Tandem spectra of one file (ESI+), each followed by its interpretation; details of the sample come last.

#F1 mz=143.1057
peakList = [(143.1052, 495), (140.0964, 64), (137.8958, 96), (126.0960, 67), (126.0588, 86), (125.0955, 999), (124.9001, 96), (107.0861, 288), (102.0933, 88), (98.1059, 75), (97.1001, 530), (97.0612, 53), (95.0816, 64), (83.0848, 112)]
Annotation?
Neutral losses: H2O to 125.0955, CH2O2 to 97.1001, C2H4O2 to 83.0848. Fragments with one fitting formula: 97.1001 C7H13+, 83.0848 C6H11+. No formula scored well. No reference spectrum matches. It comes off at 2.7 min.

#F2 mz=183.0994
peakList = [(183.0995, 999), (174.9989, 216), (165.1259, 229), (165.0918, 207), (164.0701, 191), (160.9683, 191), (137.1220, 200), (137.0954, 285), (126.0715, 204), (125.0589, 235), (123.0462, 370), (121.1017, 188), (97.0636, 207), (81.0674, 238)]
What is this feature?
Tentative composition C6H11N6O+. This scan alone may not settle the call. Much of the strong signal is not assigned to this ion. It comes off at 2.8 min.

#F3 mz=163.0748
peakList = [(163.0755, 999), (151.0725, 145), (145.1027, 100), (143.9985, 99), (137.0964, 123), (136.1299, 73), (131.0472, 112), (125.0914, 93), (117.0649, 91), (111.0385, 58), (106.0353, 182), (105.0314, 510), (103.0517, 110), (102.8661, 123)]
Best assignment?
The ion is C10H11O2+. This scan alone may not settle the call. Much of the strong signal is not assigned to this ion. It comes off at 2.8 min.

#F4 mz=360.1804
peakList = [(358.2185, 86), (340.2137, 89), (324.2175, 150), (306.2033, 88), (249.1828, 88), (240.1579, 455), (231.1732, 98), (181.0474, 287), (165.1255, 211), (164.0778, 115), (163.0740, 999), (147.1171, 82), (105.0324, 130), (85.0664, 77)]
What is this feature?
Tentative composition C20H26NO5+. It comes off at 2.8 min.
Peaks:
- 105.0324 C7H5O+
- 147.1171 C11H15+
- 163.0740 C10H11O2+
- 231.1732 C16H23O+
- 240.1579 C13H22NO3+
Chance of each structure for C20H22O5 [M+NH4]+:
- 19% Di(propylene glycol) dibenzoate, CC(COCC(C)OC(=O)c1ccccc1)OC(=O)c1ccccc1
- 81% none of these

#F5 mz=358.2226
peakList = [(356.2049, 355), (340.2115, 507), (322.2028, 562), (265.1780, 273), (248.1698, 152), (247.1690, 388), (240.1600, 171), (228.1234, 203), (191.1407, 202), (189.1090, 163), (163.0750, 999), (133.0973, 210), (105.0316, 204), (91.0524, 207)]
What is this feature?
Neutral losses: H2O to 340.2115. No formula scored well. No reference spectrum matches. It comes off at 3.0 min.

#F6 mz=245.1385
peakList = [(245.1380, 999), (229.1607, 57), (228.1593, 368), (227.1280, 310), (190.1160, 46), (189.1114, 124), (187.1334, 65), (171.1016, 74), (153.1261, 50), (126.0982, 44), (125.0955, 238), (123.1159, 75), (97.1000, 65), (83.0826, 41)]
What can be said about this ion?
The ion is C12H21O5+. This scan alone may not settle the call. It comes off at 3.0 min.
Peaks:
- 97.1000 C7H13+
- 123.1159 C9H15+
- 125.0955 C8H13O+
- 153.1261 C10H17O+ loss of C2H4O4
- 171.1016 C9H15O3+ loss of C3H6O2
- 189.1114 C9H17O4+ loss of C3H4O
- 227.1280 C12H19O4+ loss of H2O
- 245.1380 C12H21O5+ (precursor)

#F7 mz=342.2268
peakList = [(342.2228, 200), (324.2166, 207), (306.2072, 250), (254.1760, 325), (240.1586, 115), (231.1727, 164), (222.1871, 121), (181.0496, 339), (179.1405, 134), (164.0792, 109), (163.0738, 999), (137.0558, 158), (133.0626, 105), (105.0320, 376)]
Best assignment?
Tentative composition C18H32NO5+. This scan alone may not settle the call. It comes off at 3.1 min.
Peaks:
- 163.0738 C10H11O2+
- 181.0496 C9H9O4+
- 231.1727 C16H23O+
- 240.1586 C13H22NO3+
- 324.2166 C18H30NO4+ loss of H2O
- 342.2228 C18H32NO5+ (precursor)

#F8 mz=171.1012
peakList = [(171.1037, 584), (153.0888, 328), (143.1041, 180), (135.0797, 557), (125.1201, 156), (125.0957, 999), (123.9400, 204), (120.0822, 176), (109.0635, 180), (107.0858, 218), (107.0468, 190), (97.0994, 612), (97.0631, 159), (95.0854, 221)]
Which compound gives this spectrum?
Neutral losses: H2O to 153.0888, 2 H2O to 135.0797, CH2O2 to 125.0957, C2H2O3 to 97.0994. Fragments with one fitting formula: 107.0858 C8H11+, 95.0854 C7H11+. No formula scored well. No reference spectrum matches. It comes off at 3.2 min.

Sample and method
Organism: Homo sapiens
Acquired on: maXis
Preparation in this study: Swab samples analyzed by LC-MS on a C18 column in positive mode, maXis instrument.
Study design: Surface skin metabolomics of surfers sampled at different body sites, plus a surfboard sample. Volunteers were each swabbed at nine body sites. The design allows comparison of body sites.
Run details: material: skin swab, ear; method: C18 column, positive mode, maXis
Dataset: Surferbiome London
MassIVE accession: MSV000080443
